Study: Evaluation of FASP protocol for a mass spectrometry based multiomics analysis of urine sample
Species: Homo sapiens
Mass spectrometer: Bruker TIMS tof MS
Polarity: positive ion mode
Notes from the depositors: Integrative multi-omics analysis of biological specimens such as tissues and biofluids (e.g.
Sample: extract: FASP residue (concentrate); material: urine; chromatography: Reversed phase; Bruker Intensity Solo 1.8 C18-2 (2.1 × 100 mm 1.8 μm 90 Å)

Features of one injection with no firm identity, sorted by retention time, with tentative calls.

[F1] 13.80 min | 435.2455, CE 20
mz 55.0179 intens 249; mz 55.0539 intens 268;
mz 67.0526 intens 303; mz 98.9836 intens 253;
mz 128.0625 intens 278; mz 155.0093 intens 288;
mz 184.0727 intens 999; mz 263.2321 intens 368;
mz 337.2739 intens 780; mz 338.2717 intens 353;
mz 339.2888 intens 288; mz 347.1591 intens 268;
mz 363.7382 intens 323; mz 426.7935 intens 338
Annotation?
Fragments with one fitting formula: 55.0539 C4H7+, 55.0179 C3H3O+. No formula scored well. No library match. The spectrum may be mixed.

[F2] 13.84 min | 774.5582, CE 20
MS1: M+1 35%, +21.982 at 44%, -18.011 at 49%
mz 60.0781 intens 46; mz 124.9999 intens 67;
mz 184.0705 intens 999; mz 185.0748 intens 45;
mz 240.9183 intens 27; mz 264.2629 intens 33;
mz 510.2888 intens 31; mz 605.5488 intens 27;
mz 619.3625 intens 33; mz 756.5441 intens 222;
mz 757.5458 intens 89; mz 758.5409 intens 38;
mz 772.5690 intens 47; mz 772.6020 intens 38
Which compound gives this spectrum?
Tentative composition C42H81NO9P+. This scan alone may not settle the call.

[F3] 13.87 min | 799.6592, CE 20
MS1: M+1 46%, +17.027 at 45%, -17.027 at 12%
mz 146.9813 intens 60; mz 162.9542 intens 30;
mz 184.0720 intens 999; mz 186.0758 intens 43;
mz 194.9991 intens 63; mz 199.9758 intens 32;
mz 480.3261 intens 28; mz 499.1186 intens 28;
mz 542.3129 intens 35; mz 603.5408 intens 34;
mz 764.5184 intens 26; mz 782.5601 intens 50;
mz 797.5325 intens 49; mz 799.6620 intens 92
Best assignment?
Tentative composition C46H92N2O6P+.
Peak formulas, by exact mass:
  184.0720 C5H15NO4P+
  799.6620 precursor

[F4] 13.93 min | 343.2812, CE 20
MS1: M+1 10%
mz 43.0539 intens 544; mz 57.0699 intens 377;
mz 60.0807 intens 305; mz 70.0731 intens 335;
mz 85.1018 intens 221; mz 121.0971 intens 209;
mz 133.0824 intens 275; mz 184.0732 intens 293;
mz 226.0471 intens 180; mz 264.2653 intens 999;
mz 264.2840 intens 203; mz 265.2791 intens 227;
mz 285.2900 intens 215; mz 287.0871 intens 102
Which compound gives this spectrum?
Fragments with one fitting formula: 60.0807 C3H10N+, 57.0699 C4H9+, 43.0539 C3H7+. No formula scored well. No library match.

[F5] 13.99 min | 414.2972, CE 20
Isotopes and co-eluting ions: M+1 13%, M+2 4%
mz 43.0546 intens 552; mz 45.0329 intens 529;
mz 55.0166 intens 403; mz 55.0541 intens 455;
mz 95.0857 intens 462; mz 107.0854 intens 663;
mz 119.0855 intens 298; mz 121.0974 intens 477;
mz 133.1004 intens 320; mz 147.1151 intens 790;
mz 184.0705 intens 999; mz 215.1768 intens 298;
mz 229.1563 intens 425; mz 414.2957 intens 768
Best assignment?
Fragments with one fitting formula: 133.1004 C10H13+, 55.0541 C4H7+, 45.0329 C2H5O+. No formula scored well. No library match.

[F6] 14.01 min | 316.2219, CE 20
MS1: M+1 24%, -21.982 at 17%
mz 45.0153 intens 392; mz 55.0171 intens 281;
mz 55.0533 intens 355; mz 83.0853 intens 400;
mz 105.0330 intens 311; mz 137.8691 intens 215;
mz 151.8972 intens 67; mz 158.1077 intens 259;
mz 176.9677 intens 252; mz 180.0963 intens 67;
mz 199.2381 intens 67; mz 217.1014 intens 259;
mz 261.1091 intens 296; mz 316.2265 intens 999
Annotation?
Fragments with one fitting formula: 83.0853 C6H11+, 55.0533 C4H7+, 55.0171 C3H3O+. No formula scored well. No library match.

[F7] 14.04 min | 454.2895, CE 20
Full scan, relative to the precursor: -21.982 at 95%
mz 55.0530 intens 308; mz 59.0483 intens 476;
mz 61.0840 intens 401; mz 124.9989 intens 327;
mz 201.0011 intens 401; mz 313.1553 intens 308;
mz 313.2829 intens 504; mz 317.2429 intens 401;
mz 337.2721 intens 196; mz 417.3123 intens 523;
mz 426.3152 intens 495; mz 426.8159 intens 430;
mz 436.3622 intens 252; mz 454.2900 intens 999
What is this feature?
Tentative composition C26H41NNaO4+. This ion alone may not settle the call.

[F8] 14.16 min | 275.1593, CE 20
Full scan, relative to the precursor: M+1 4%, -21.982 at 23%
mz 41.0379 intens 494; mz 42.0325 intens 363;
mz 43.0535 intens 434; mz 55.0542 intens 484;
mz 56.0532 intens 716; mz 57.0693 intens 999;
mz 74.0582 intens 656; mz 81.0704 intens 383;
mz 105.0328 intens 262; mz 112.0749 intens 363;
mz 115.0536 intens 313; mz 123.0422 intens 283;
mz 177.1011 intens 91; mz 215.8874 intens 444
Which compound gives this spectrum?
Fragments with one fitting formula: 112.0749 C6H10NO+, 57.0693 C4H9+, 55.0542 C4H7+, 43.0535 C3H7+, 41.0379 C3H5+. No formula scored well. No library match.

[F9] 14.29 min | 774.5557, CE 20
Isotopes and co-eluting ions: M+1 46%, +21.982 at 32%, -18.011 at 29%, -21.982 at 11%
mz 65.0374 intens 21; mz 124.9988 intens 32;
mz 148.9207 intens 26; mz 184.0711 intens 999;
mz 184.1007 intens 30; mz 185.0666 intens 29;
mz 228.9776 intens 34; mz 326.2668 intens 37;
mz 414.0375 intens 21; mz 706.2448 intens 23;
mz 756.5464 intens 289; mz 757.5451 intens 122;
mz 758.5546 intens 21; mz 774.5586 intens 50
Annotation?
Ion C42H81NO9P+, likely [M+H]+ of C42H80NO9P; structure open. Class: Glycerophospholipids.
Peak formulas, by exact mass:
  184.0711 C5H15NO4P+
  756.5464 C42H79NO8P+
  774.5586 precursor

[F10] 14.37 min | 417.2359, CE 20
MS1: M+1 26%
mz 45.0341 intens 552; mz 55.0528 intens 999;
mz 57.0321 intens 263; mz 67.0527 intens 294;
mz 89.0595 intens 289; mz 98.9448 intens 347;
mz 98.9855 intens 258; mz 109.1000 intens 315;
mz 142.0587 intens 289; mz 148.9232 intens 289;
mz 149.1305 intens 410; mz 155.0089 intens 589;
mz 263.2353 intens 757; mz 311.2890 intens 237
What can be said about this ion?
Fragments with one fitting formula: 109.1000 C8H13+, 89.0595 C4H9O2+. No formula scored well. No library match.

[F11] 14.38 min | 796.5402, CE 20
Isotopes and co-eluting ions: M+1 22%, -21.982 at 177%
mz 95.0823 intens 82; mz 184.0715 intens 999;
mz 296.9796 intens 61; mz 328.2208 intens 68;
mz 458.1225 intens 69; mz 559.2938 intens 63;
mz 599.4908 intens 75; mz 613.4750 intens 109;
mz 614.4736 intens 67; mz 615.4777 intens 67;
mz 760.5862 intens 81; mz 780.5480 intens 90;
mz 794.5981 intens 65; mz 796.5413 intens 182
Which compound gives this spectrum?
Ion C44H79NO9P+, likely [M+H]+ of C44H78NO9P; structure open.
Peak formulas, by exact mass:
  184.0715 C5H15NO4P+
  613.4750 C32H70O8P+
  614.4736 C38H64NO5+
  796.5413 precursor

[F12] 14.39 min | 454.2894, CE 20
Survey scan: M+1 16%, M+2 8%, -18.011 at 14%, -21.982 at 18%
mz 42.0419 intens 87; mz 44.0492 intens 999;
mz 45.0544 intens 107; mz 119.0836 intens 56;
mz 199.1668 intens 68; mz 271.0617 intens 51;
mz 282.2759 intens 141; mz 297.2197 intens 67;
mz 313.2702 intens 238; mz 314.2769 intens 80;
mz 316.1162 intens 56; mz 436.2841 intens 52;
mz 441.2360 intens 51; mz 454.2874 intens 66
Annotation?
Tentatively the lipid LPE 16:0 (C21H44NO7P, [M+H]+). This scan alone may not settle the call.
Peak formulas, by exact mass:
  44.0492 C2H6N+
  199.1668 C12H23O2+
  454.2874 precursor

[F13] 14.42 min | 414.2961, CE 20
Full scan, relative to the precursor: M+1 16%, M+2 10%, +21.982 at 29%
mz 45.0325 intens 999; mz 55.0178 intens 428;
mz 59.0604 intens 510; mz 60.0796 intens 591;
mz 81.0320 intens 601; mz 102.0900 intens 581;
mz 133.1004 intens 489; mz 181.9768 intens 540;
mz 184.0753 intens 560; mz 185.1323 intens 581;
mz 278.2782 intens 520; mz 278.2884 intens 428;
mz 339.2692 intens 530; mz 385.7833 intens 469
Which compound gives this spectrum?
Fragments with one fitting formula: 133.1004 C10H13+, 59.0604 C2H7N2+, 55.0178 C3H3O+. No formula scored well. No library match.

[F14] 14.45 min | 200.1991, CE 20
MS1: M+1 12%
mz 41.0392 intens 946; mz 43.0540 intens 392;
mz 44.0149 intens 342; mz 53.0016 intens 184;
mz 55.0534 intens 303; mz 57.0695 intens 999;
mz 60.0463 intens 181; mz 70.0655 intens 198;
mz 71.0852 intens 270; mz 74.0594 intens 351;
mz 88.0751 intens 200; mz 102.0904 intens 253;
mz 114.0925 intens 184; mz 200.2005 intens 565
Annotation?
[M+H]+ of C12H25NO; a weak lead is Dodecanamide, CCCCCCCCCCCC(N)=O or something close to it.
Possible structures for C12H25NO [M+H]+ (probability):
  57% Dodecanamide, CCCCCCCCCCCC(N)=O
  43% none of these
Peak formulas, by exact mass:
  41.0392 C3H5+
  43.0540 C3H7+
  55.0534 C4H7+
  57.0695 C4H9+
  70.0655 C4H8N+
  71.0852 C5H11+
  74.0594 C3H8NO+
  88.0751 C4H10NO+
  102.0904 C5H12NO+
  200.2005 precursor

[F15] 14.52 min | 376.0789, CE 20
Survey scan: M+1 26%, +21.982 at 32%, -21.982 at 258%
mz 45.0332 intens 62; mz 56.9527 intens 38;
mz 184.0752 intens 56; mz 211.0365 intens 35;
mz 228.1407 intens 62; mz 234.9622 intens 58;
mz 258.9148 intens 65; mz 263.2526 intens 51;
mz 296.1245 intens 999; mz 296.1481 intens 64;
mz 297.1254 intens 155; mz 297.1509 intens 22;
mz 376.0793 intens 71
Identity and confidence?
Ion C16H19NNaO6S+, likely [M+Na]+ of C16H19NO6S; structure open. This ion alone may not settle the call.
Peak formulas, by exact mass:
  45.0332 C2H5O+
  296.1245 C16H19NNaO3+
  376.0793 precursor

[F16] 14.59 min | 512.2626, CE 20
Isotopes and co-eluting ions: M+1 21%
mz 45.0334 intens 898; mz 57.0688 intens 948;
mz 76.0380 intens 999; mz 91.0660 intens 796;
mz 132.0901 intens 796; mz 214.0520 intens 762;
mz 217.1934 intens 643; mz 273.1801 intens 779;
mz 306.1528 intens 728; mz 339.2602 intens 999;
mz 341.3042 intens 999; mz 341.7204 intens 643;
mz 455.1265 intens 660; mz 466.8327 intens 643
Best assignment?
Fragments with one fitting formula: 45.0334 C2H5O+. No formula scored well. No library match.

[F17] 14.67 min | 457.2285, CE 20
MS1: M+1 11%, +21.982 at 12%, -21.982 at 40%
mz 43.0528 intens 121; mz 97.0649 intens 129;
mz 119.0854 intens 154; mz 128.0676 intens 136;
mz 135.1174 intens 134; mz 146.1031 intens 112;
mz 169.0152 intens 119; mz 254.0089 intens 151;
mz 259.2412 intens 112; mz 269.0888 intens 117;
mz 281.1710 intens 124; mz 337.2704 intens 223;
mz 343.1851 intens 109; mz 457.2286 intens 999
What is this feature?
No formula scored well. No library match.

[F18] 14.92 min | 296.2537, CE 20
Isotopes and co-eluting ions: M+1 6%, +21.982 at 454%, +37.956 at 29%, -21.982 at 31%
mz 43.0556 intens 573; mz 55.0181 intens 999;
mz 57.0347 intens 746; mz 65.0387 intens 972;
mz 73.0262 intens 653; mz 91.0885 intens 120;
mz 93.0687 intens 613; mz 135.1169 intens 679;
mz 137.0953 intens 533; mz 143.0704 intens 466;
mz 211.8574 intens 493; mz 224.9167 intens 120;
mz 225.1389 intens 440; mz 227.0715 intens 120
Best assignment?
Composition C16H35NNaO2+; not identified further. This ion alone may not settle the call.

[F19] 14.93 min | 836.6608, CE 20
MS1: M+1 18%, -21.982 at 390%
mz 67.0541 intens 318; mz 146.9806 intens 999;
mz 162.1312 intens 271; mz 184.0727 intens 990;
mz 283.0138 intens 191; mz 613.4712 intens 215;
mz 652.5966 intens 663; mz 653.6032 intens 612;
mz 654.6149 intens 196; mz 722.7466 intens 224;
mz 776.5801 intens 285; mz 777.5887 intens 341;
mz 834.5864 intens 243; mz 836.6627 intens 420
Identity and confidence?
Neutral losses: C3H9N to 777.5887. Fragments with one fitting formula: 67.0541 C5H7+. No formula scored well. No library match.

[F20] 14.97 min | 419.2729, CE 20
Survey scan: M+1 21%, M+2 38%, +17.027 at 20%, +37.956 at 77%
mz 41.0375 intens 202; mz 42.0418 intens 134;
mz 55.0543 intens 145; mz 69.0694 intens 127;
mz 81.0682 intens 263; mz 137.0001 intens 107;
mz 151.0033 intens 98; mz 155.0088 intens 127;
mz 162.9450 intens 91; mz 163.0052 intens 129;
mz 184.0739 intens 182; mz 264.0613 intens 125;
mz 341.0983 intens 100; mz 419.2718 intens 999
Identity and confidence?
Fragments with one fitting formula: 69.0694 C5H9+, 55.0543 C4H7+. No formula scored well. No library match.

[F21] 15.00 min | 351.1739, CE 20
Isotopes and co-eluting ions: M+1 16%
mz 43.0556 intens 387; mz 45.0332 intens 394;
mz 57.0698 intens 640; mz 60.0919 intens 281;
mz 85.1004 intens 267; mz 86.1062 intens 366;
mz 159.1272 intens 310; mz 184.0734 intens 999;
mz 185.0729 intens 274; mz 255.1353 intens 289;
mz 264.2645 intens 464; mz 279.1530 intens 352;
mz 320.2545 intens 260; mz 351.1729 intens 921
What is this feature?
Fragments with one fitting formula: 85.1004 C6H13+, 57.0698 C4H9+, 45.0332 C2H5O+. No formula scored well. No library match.

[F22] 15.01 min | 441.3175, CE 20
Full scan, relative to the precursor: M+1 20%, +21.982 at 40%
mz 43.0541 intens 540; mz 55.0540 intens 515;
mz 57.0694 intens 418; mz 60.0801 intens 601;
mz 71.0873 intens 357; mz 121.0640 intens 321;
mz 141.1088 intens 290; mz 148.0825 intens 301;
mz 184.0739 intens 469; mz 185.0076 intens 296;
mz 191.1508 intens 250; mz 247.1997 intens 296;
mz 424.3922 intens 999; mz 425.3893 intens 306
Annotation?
Fragments with one fitting formula: 121.0640 C8H9O+, 60.0801 C3H10N+, 57.0694 C4H9+, 55.0540 C4H7+, 43.0541 C3H7+. No formula scored well. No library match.

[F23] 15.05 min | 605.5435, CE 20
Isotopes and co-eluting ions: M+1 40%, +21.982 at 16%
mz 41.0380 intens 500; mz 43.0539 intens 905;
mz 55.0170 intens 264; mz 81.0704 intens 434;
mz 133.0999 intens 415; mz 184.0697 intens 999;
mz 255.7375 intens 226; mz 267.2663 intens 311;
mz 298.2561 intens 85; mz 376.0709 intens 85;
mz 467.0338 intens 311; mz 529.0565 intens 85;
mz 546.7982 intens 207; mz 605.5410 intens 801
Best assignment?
Fragments with one fitting formula: 133.0999 C10H13+, 55.0170 C3H3O+, 43.0539 C3H7+, 41.0380 C3H5+. No formula scored well. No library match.

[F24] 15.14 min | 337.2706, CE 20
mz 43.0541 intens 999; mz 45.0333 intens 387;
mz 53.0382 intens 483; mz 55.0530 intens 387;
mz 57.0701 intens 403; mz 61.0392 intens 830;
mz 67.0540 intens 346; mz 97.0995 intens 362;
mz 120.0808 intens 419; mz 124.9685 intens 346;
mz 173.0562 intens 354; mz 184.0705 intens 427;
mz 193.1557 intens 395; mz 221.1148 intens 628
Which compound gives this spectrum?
Fragments with one fitting formula: 67.0540 C5H7+, 53.0382 C4H5+, 45.0333 C2H5O+, 43.0541 C3H7+. No formula scored well. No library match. The spectrum may be mixed.

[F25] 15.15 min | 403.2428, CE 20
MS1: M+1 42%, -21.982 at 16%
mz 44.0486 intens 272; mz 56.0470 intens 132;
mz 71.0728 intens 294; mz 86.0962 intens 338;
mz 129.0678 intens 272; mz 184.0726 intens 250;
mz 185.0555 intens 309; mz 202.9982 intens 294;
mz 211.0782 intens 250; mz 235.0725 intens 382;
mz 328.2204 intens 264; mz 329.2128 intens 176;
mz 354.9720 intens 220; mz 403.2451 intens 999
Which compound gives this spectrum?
Fragments with one fitting formula: 86.0962 C5H12N+, 44.0486 C2H6N+. No formula scored well. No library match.

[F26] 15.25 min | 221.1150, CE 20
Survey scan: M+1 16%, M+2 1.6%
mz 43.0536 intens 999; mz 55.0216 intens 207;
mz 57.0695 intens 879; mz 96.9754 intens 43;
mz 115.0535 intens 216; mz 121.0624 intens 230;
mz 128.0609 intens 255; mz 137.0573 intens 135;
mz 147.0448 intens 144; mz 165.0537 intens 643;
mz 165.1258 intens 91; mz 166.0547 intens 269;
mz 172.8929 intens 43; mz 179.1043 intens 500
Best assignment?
Tentative composition C13H17O3+.
Possible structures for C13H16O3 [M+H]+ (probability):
  11% butyl 4-acetylbenzoate, CCCCOC(=O)c1ccc(C(C)=O)cc1
  89% none of these
Peak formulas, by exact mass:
  43.0536 C3H7+
  57.0695 C4H9+
  115.0535 C9H7+
  128.0609 C10H8+•
  165.0537 C9H9O3+
  165.1258 C11H17O+

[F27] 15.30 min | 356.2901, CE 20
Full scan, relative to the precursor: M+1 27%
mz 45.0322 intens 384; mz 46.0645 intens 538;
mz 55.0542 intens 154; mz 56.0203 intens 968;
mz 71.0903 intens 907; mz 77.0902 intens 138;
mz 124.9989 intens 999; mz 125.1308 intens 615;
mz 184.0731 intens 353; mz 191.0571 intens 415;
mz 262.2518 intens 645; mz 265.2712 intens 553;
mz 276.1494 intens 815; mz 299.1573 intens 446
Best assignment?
Fragments with one fitting formula: 55.0542 C4H7+, 46.0645 C2H8N+. No formula scored well. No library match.

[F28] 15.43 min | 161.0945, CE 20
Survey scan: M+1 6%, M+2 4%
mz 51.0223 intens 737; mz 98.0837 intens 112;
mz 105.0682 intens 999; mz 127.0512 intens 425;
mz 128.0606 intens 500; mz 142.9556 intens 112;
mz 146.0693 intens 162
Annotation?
Tentative composition C11H13O+. This spectrum alone may not be enough to confirm it.
Peak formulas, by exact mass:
  51.0223 C4H3+
  105.0682 C8H9+
  128.0606 C10H8+•

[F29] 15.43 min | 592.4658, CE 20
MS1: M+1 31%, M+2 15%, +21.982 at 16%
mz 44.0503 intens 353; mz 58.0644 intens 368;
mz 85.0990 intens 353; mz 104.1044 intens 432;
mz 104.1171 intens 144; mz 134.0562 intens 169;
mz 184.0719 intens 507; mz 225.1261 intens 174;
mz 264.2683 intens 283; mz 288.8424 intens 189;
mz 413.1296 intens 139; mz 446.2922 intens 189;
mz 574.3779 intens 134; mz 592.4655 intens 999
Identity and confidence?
Tentative composition C32H67NO6P+. This scan alone may not settle the call.
